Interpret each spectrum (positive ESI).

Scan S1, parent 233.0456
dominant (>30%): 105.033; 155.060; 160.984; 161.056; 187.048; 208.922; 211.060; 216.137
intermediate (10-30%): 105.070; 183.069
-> Unknown. Observed at 2.0 min.

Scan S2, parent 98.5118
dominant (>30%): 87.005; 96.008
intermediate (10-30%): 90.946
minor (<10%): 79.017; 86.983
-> No confident match or formula. Observed at 12.8 min.

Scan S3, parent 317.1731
dominant (>30%): 149.059 [C9H9O2+ (loss of C8H17NaO2)]
intermediate (10-30%): 105.033 [C7H5O+]; 150.063
minor (<10%): 102.093; 182.057; 185.081 [C9H13O4+ (loss of C8H13Na)]; 197.080; 209.081 [C11H13O4+ (loss of C6H13Na)]; 281.104; 317.176
-> Ion formula probably C17H26NaO4+. Estimated probability 0.67. Observed at 2.0 min.

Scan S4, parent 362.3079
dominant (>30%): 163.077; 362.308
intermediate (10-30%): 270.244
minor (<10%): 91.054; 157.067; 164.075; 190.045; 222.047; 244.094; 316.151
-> Fragments with one fitting formula: 91.054 C7H7+. Often a marker: 91.054 (benzyl or tropylium); isomers are possible. Observed at 4.5 min.

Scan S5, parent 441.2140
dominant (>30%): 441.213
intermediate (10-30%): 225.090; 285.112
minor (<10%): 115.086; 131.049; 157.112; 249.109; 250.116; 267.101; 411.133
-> Fragments with one fitting formula: 115.086 C5H11N2O+. Observed at 2.7 min.

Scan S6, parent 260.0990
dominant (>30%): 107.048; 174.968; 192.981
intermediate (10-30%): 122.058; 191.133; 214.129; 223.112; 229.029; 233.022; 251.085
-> No annotation. Observed at 3.5 min.

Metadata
Organism: Homo sapiens
Acquired on: maXis
Study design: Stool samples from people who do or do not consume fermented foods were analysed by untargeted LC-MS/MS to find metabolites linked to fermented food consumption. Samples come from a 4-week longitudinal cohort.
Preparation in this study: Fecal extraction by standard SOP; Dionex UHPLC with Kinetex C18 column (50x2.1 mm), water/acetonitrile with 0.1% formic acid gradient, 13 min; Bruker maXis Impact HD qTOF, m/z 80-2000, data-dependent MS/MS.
Material: feces
Dataset: Danone fermentation study
Accession: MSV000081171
